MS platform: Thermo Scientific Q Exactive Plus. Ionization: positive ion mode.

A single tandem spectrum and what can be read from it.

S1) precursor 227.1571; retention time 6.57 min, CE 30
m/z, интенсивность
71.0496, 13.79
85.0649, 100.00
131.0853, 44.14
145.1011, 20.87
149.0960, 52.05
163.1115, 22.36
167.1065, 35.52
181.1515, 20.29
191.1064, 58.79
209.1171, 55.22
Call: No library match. Formula: undetermined. The spectrum may be mixed.
